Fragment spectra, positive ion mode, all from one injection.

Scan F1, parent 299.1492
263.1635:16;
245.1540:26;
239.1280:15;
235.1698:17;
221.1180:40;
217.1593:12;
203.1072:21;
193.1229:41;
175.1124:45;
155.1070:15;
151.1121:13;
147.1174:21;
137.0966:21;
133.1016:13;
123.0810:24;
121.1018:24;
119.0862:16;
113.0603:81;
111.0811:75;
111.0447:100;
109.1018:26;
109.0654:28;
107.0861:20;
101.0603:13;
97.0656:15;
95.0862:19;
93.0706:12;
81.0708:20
C15H23O6+; most likely C15H22O6 as [M+H]+. No structure assigned. Retention time: 782 s.
Fragment ions: m/z 81.0708 C6H9+; m/z 93.0706 C7H9+; m/z 95.0862 C7H11+; m/z 97.0656 C6H9O+; m/z 101.0603 C5H9O2+; m/z 107.0861 C8H11+; m/z 109.0654 C7H9O+; m/z 109.1018 C8H13+; m/z 111.0447 C6H7O2+; m/z 111.0811 C7H11O+; m/z 113.0603 C6H9O2+; m/z 119.0862 C9H11+; m/z 121.1018 C9H13+; m/z 123.0810 C8H11O+; m/z 133.1016 C10H13+; m/z 137.0966 C9H13O+; m/z 147.1174 C11H15+; m/z 151.1121 C10H15O+; m/z 155.1070 C9H15O2+; m/z 175.1124 C12H15O+; m/z 193.1229 C12H17O2+; m/z 203.1072 C13H15O2+ loss of C2H8O4; m/z 221.1180 C13H17O3+ loss of C2H6O3; m/z 239.1280 C13H19O4+ loss of C2H4O2

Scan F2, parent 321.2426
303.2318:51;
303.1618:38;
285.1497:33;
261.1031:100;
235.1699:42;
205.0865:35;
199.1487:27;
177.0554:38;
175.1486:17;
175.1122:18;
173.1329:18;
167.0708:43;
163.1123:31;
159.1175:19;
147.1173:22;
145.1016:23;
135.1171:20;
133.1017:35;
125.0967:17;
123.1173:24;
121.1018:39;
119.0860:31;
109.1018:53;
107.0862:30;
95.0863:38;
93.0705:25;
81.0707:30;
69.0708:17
C20H33O3+; most likely C20H32O3 as [M+H]+. No structure assigned. Retention time: 782 s.
Fragment ions: m/z 69.0708 C5H9+; m/z 81.0707 C6H9+; m/z 93.0705 C7H9+; m/z 95.0863 C7H11+; m/z 107.0862 C8H11+; m/z 109.1018 C8H13+; m/z 119.0860 C9H11+; m/z 121.1018 C9H13+; m/z 123.1173 C9H15+; m/z 125.0967 C8H13O+; m/z 133.1017 C10H13+; m/z 135.1171 C10H15+; m/z 145.1016 C11H13+; m/z 147.1173 C11H15+; m/z 159.1175 C12H15+; m/z 163.1123 C11H15O+; m/z 167.0708 C9H11O3+; m/z 173.1329 C13H17+; m/z 175.1122 C12H15O+; m/z 175.1486 C13H19+; m/z 235.1699 C15H23O2+ loss of C5H10O; m/z 303.2318 C20H31O2+ loss of H2O

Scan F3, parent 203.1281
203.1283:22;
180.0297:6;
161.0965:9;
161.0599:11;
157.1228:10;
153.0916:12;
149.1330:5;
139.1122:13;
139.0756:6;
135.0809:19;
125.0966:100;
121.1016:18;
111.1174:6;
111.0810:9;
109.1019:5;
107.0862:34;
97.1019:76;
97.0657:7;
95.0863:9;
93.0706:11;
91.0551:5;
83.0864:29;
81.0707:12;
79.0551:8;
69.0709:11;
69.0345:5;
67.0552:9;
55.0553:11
[M+H]+ of C10H18O4; best candidate, uncertain: COC(=O)CCCCCCCC(=O)O. Retention time: 785 s.
Fragment ions: m/z 55.0553 C4H7+; m/z 67.0552 C5H7+; m/z 69.0345 C4H5O+; m/z 69.0709 C5H9+; m/z 79.0551 C6H7+; m/z 81.0707 C6H9+; m/z 83.0864 C6H11+; m/z 91.0551 C7H7+; m/z 93.0706 C7H9+; m/z 95.0863 C7H11+; m/z 97.0657 C6H9O+; m/z 97.1019 C7H13+; m/z 107.0862 C8H11+ loss of C2H8O4; m/z 109.1019 C8H13+ loss of C2H6O4; m/z 111.0810 C7H11O+ loss of C3H8O3; m/z 111.1174 C8H15+ loss of C2H4O4; m/z 121.1016 C9H13+ loss of CH6O4; m/z 125.0966 C8H13O+ loss of C2H6O3; m/z 135.0809 C9H11O+ loss of CH8O3; m/z 139.0756 C8H11O2+ loss of C2H8O2; m/z 139.1122 C9H15O+ loss of CH2O2 + H2O; m/z 153.0916 C9H13O2+ loss of CH6O2; m/z 157.1228 C9H17O2+ loss of CH2O2; m/z 203.1283 C10H19O4+ precursor
Ranked candidates for C10H18O4 [M+H]+: COC(=O)CCCCCCCC(=O)O, p=0.63; Sebacic acid, O=C(O)CCCCCCCCC(=O)O, p=0.09; not listed, p=0.28

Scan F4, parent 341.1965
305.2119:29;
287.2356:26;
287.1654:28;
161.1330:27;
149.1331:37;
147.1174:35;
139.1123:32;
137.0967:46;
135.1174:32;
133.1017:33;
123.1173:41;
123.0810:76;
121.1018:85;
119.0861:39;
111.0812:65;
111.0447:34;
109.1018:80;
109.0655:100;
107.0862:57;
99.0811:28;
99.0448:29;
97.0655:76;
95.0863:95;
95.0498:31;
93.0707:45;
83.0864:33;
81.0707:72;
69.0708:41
Tentative composition C18H29O6+. Retention time: 785 s.
Fragment ions: m/z 69.0708 C5H9+; m/z 81.0707 C6H9+; m/z 83.0864 C6H11+; m/z 93.0707 C7H9+; m/z 95.0498 C6H7O+; m/z 95.0863 C7H11+; m/z 97.0655 C6H9O+; m/z 99.0448 C5H7O2+; m/z 99.0811 C6H11O+; m/z 107.0862 C8H11+; m/z 109.0655 C7H9O+; m/z 109.1018 C8H13+; m/z 111.0447 C6H7O2+; m/z 111.0812 C7H11O+; m/z 119.0861 C9H11+; m/z 121.1018 C9H13+; m/z 123.0810 C8H11O+; m/z 123.1173 C9H15+; m/z 133.1017 C10H13+; m/z 135.1174 C10H15+; m/z 137.0967 C9H13O+; m/z 139.1123 C9H15O+; m/z 147.1174 C11H15+; m/z 149.1331 C11H17+; m/z 161.1330 C12H17+; m/z 287.1654 C18H23O3+ loss of 3 H2O

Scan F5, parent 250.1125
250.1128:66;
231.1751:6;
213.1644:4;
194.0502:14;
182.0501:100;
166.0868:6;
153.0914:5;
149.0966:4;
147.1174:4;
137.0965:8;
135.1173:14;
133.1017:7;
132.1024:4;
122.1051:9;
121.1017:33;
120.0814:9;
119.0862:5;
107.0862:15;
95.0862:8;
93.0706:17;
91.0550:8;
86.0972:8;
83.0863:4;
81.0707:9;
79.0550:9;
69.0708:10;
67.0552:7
[M+H]+ of C11H15N5S; a weak lead is N-(3-methylbut-2-enyl)-2-methylsulfanyl-7H-purin-6-amine, CSc1nc(NCC=C(C)C)c2[nH]cnc2n1 or something close to it. Retention time: 786 s.
Fragment ions: m/z 67.0552 C5H7+; m/z 69.0708 C5H9+; m/z 79.0550 C6H7+; m/z 81.0707 C6H9+; m/z 83.0863 C6H11+; m/z 86.0972 C5H12N+; m/z 91.0550 C7H7+; m/z 93.0706 C7H9+; m/z 95.0862 C7H11+; m/z 107.0862 C8H11+; m/z 120.0814 C8H10N+; m/z 182.0501 C6H8N5S+ loss of C5H8; m/z 194.0502 C7H8N5S+ loss of C4H8; m/z 250.1128 C11H16N5S+ precursor
Ranked candidates for C11H15N5S [M+H]+: N-(3-methylbut-2-enyl)-2-methylsulfanyl-7H-purin-6-amine, CSc1nc(NCC=C(C)C)c2[nH]cnc2n1, p=0.41; not listed, p=0.59

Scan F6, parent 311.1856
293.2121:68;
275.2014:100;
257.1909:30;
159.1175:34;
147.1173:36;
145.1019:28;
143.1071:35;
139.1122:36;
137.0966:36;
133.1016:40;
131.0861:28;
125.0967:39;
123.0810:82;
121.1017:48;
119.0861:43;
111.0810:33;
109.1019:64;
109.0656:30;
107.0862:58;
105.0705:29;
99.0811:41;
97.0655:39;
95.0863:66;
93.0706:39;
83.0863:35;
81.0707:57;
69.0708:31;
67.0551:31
Tentative composition C17H27O5+. Retention time: 787 s.
Fragment ions: m/z 67.0551 C5H7+; m/z 69.0708 C5H9+; m/z 81.0707 C6H9+; m/z 83.0863 C6H11+; m/z 93.0706 C7H9+; m/z 95.0863 C7H11+; m/z 97.0655 C6H9O+; m/z 99.0811 C6H11O+; m/z 105.0705 C8H9+; m/z 107.0862 C8H11+; m/z 109.0656 C7H9O+; m/z 109.1019 C8H13+; m/z 111.0810 C7H11O+; m/z 119.0861 C9H11+; m/z 121.1017 C9H13+; m/z 123.0810 C8H11O+; m/z 125.0967 C8H13O+; m/z 131.0861 C10H11+; m/z 133.1016 C10H13+; m/z 137.0966 C9H13O+; m/z 139.1122 C9H15O+; m/z 143.1071 C8H15O2+; m/z 145.1019 C11H13+; m/z 147.1173 C11H15+; m/z 159.1175 C12H15+

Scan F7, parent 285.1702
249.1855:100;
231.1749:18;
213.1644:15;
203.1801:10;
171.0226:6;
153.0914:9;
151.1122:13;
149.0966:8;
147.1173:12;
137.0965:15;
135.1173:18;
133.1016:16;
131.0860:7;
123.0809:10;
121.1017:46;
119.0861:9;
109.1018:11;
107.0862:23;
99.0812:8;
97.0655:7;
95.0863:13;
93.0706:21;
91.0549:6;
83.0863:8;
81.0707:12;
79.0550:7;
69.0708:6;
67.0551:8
Tentative composition C15H25O5+. Retention time: 788 s.
Fragment ions: m/z 67.0551 C5H7+; m/z 69.0708 C5H9+; m/z 79.0550 C6H7+; m/z 81.0707 C6H9+; m/z 83.0863 C6H11+; m/z 91.0549 C7H7+; m/z 93.0706 C7H9+; m/z 95.0863 C7H11+; m/z 97.0655 C6H9O+; m/z 99.0812 C6H11O+; m/z 107.0862 C8H11+; m/z 109.1018 C8H13+; m/z 119.0861 C9H11+; m/z 121.1017 C9H13+; m/z 123.0809 C8H11O+; m/z 131.0860 C10H11+; m/z 133.1016 C10H13+; m/z 135.1173 C10H15+; m/z 137.0965 C9H13O+; m/z 147.1173 C11H15+; m/z 149.0966 C10H13O+; m/z 151.1122 C10H15O+; m/z 153.0914 C9H13O2+

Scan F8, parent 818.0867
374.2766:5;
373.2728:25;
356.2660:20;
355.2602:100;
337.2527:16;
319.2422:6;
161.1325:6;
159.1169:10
Low-mass fragments fit 161.1325 C12H17+, 159.1169 C12H15+. Retention time: 789 s.

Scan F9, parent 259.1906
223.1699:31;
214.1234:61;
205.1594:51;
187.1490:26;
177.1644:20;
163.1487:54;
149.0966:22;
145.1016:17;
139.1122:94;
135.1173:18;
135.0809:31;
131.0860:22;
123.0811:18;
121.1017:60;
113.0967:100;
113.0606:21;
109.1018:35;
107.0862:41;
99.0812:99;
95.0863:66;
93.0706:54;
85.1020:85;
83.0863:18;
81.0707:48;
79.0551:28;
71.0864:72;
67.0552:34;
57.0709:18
A weak lead: FA 14:1;O2, C14H26O4, [M+H]+. Retention time: 789 s.
Fragment ions: m/z 57.0709 C4H9+; m/z 67.0552 C5H7+; m/z 71.0864 C5H11+; m/z 79.0551 C6H7+; m/z 81.0707 C6H9+; m/z 83.0863 C6H11+; m/z 85.1020 C6H13+; m/z 93.0706 C7H9+; m/z 95.0863 C7H11+; m/z 99.0812 C6H11O+; m/z 107.0862 C8H11+; m/z 109.1018 C8H13+; m/z 113.0606 C6H9O2+; m/z 113.0967 C7H13O+; m/z 121.1017 C9H13+; m/z 123.0811 C8H11O+; m/z 131.0860 C10H11+; m/z 135.0809 C9H11O+; m/z 135.1173 C10H15+; m/z 139.1122 C9H15O+; m/z 145.1016 C11H13+; m/z 163.1487 C12H19+ loss of C2H8O4; m/z 177.1644 C13H21+ loss of CH6O4; m/z 187.1490 C14H19+ loss of H8O4; m/z 205.1594 C14H21O+ loss of 3 H2O; m/z 223.1699 C14H23O2+ loss of 2 H2O

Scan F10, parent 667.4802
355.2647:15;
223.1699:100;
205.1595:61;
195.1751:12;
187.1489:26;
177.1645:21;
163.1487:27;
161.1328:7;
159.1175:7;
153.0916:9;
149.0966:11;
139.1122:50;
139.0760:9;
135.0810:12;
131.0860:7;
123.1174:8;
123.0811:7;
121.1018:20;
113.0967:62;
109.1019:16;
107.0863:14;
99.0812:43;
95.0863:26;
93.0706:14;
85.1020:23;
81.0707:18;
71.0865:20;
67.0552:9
Tentative formulas, best first: C38H67O9+ (score 0.78, explains 100%). Top candidate: [M+H]+ of C38H66O9. If C38H67O9+: fragments: 355.2647 C24H35O2+, 223.1699 C14H23O2+, 205.1595 C14H21O+, 195.1751 C13H23O+, 187.1489 C14H19+, 177.1645 C13H21+, 163.1487 C12H19+, 161.1328 C12H17+, 159.1175 C12H15+, 153.0916 C9H13O2+, 149.0966 C10H13O+, 139.1122 C9H15O+, 139.0760 C8H11O2+, 135.0810 C9H11O+, 131.0860 C10H11+, 123.1174 C9H15+, 123.0811 C8H11O+, 121.1018 C9H13+, 113.0967 C7H13O+, 109.1019 C8H13+, 107.0863 C8H11+, 99.0812 C6H11O+, 95.0863 C7H11+, 93.0706 C7H9+, 85.1020 C6H13+, 81.0707 C6H9+, 71.0865 C5H11+, 67.0552 C5H7+. Retention time: 790 s.

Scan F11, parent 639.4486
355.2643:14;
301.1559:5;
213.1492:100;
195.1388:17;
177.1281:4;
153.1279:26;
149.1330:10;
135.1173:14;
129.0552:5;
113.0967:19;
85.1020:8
Tentative composition C36H63O9+. Another ion of the same compound would help confirm this. Retention time: 790 s.
Fragment ions: m/z 85.1020 C6H13+; m/z 113.0967 C7H13O+; m/z 129.0552 C6H9O3+; m/z 135.1173 C10H15+; m/z 149.1330 C11H17+; m/z 153.1279 C10H17O+; m/z 177.1281 C12H17O+; m/z 195.1388 C12H19O2+; m/z 213.1492 C12H21O3+

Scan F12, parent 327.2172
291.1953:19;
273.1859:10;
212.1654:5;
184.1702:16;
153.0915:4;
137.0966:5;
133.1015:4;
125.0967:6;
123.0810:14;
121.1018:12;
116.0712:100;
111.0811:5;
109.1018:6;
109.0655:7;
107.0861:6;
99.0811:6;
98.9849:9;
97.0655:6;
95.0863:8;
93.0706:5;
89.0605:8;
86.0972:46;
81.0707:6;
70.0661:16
Low-mass fragments fit 121.1018 C9H13+, 116.0712 C5H10NO2+, 109.1018 C8H13+, 109.0655 C7H9O+, 107.0861 C8H11+, 99.0811 C6H11O+, 97.0655 C6H9O+, 95.0863 C7H11+, 93.0706 C7H9+, 89.0605 C4H9O2+, 86.0972 C5H12N+, 81.0707 C6H9+, 70.0661 C4H8N+. Possible markers: 86.0972 (leucine or isoleucine immonium), 70.0661 (proline immonium). Retention time: 793 s.

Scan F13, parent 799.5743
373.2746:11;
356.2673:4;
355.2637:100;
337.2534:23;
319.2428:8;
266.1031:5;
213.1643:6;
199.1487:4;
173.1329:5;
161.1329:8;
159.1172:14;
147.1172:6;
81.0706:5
Tentative composition C48H79O9+. Another ion of the same compound would help confirm this. Retention time: 794 s.
Fragment ions: m/z 81.0706 C6H9+; m/z 147.1172 C11H15+; m/z 159.1172 C12H15+; m/z 161.1329 C12H17+; m/z 173.1329 C13H17+; m/z 199.1487 C15H19+; m/z 213.1643 C16H21+; m/z 319.2428 C24H31+; m/z 337.2534 C24H33O+; m/z 355.2637 C24H35O2+; m/z 373.2746 C24H37O3+

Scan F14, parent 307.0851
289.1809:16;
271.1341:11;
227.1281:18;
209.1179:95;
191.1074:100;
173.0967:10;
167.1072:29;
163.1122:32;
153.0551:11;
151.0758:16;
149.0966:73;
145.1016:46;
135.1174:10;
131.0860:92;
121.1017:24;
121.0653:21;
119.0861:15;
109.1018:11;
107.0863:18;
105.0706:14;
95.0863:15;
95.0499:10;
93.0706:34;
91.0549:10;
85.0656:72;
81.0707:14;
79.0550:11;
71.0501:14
Tentative composition C12H19O7S+. Retention time: 795 s.
Fragment ions: m/z 71.0501 C4H7O+; m/z 79.0550 C6H7+; m/z 81.0707 C6H9+; m/z 85.0656 C5H9O+; m/z 91.0549 C7H7+; m/z 93.0706 C7H9+; m/z 95.0499 C6H7O+; m/z 95.0863 C7H11+; m/z 105.0706 C8H9+; m/z 107.0863 C8H11+; m/z 109.1018 C8H13+; m/z 119.0861 C9H11+; m/z 121.0653 C8H9O+; m/z 121.1017 C9H13+; m/z 131.0860 C10H11+; m/z 135.1174 C10H15+; m/z 145.1016 C11H13+; m/z 149.0966 C10H13O+; m/z 151.0758 C9H11O2+; m/z 153.0551 C8H9O3+; m/z 163.1122 C11H15O+; m/z 167.1072 C10H15O2+; m/z 209.1179 C12H17O3+ loss of H2O4S; m/z 227.1281 C12H19O4+ loss of SO3
Ranked candidates for C12H18O7S [M+H]+: Sulfo jasmonate, O=C(O)CC1CCC(=O)C1CC=CCCOS(=O)(=O)O, p=0.24; CC(C=CCC1C(=O)CCC1CC(=O)O)OS(=O)(=O)O, p=0.06; not listed, p=0.70

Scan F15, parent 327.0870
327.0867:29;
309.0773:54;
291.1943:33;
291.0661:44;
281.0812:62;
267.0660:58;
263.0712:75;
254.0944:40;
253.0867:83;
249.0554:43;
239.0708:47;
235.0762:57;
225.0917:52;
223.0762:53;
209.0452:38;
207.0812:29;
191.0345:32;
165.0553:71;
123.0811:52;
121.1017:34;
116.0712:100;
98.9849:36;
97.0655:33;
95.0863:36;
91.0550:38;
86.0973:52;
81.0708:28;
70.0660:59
Tentative formulas, best first: C10H19N2O8S+ (score 0.08, explains 96%). Mass differences fit CH2O2 to 281.0812, C2H4O2 to 267.0660, CH2O2 + H2O to 263.0712, C2H2O3 to 253.0867. Low-mass fragments fit 123.0811 C8H11O+, 121.1017 C9H13+, 116.0712 C5H10NO2+, 97.0655 C6H9O+, 95.0863 C7H11+, 91.0550 C7H7+, 86.0973 C5H12N+, 81.0708 C6H9+, 70.0660 C4H8N+. Possible markers: 91.0550 (benzyl or tropylium), 86.0973 (leucine or isoleucine immonium), 70.0660 (proline immonium). Retention time: 796 s.

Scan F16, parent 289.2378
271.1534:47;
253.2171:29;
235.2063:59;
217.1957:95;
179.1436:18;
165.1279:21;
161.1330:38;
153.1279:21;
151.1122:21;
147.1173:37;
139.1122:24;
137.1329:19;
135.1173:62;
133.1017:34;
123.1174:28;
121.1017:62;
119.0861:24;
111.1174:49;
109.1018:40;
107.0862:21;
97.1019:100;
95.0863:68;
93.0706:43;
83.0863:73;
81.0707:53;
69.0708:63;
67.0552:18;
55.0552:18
C16H33O4+; most likely C16H32O4 as [M+H]+. No structure assigned. Retention time: 797 s.
Fragment ions: m/z 55.0552 C4H7+; m/z 67.0552 C5H7+; m/z 69.0708 C5H9+; m/z 81.0707 C6H9+; m/z 83.0863 C6H11+; m/z 93.0706 C7H9+; m/z 95.0863 C7H11+; m/z 97.1019 C7H13+; m/z 107.0862 C8H11+; m/z 109.1018 C8H13+; m/z 111.1174 C8H15+; m/z 119.0861 C9H11+; m/z 121.1017 C9H13+; m/z 123.1174 C9H15+; m/z 133.1017 C10H13+; m/z 135.1173 C10H15+; m/z 137.1329 C10H17+; m/z 139.1122 C9H15O+; m/z 147.1173 C11H15+; m/z 151.1122 C10H15O+; m/z 153.1279 C10H17O+; m/z 217.1957 C16H25+ loss of H8O4; m/z 235.2063 C16H27O+ loss of 3 H2O; m/z 253.2171 C16H29O2+ loss of 2 H2O
Ranked candidates for C16H32O4 [M+H]+: 10,16-dihydroxyhexadecanoic acid, O=C(O)CCCCCCCCC(O)CCCCCCO, p=0.13; 9,16-dihydroxy-palmitic acid, O=C(O)CCCCCCCC(O)CCCCCCCO, p=0.05; 11,16-dihydroxyhexadecanoic acid, O=C(O)CCCCCCCCCC(O)CCCCCO, p=0.03; not listed, p=0.79

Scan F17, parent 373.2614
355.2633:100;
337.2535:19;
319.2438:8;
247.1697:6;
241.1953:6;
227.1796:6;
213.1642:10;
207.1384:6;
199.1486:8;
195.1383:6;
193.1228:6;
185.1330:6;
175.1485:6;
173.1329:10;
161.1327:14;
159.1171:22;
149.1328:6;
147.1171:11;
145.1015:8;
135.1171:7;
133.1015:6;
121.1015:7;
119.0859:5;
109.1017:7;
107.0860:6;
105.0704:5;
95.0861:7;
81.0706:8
Tentative composition C20H37O6+. This scan alone may not settle the call. Some main peaks are unassigned, so the spectrum may be mixed. Retention time: 798 s.

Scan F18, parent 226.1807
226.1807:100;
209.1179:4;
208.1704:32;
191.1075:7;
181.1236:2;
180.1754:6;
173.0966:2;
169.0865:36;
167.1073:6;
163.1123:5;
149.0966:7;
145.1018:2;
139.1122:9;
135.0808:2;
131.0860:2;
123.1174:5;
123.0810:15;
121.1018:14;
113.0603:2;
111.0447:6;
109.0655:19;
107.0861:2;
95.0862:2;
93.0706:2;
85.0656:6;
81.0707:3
Composition C13H24NO2+; not identified further. Retention time: 799 s.
Fragment ions: m/z 81.0707 C6H9+; m/z 85.0656 C5H9O+; m/z 93.0706 C7H9+; m/z 95.0862 C7H11+; m/z 107.0861 C8H11+; m/z 109.0655 C7H9O+; m/z 111.0447 C6H7O2+; m/z 113.0603 C6H9O2+; m/z 121.1018 C9H13+; m/z 123.0810 C8H11O+; m/z 123.1174 C9H15+; m/z 131.0860 C10H11+ loss of C3H13NO2; m/z 139.1122 C9H15O+ loss of C4H9NO; m/z 145.1018 C11H13+ loss of C2H11NO2; m/z 149.0966 C10H13O+ loss of C3H11NO; m/z 163.1123 C11H15O+ loss of C2H9NO; m/z 167.1073 C10H15O2+ loss of C3H9N; m/z 180.1754 C12H22N+ loss of CH2O2; m/z 181.1236 C11H17O2+ loss of C2H7N; m/z 208.1704 C13H22NO+ loss of H2O; m/z 226.1807 C13H24NO2+ precursor

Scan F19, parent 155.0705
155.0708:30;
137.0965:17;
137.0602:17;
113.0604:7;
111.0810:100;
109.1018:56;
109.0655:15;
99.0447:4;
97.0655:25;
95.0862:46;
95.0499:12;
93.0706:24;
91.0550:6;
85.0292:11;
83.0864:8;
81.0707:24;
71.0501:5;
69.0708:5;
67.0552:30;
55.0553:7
C8H11O3+; most likely C8H10O3 as [M+H]+. No structure assigned. Retention time: 800 s.
Fragment ions: m/z 55.0553 C4H7+; m/z 67.0552 C5H7+ loss of C3H4O3; m/z 69.0708 C5H9+ loss of C3H2O3; m/z 71.0501 C4H7O+ loss of C4H4O2; m/z 81.0707 C6H9+ loss of C2H2O3; m/z 83.0864 C6H11+ loss of C2O3; m/z 85.0292 C4H5O2+ loss of C4H6O; m/z 91.0550 C7H7+ loss of CH2O2 + H2O; m/z 93.0706 C7H9+ loss of CH2O3; m/z 95.0499 C6H7O+ loss of C2H4O2; m/z 97.0655 C6H9O+ loss of C2H2O2; m/z 99.0447 C5H7O2+ loss of C3H4O; m/z 109.0655 C7H9O+ loss of CH2O2; m/z 111.0810 C7H11O+ loss of CO2; m/z 113.0604 C6H9O2+ loss of C2H2O; m/z 137.0602 C8H9O2+ loss of H2O; m/z 155.0708 C8H11O3+ precursor

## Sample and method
Organism or sample type: Mus musculus
MS platform: Q-Exactive
Study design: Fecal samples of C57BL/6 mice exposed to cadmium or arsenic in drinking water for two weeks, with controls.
Time: 2 weeks exposure
Material: feces
Medium: drinking water
Strain: C57BL/6
Method: nanoLC Q-Exactive positive DDA
Study: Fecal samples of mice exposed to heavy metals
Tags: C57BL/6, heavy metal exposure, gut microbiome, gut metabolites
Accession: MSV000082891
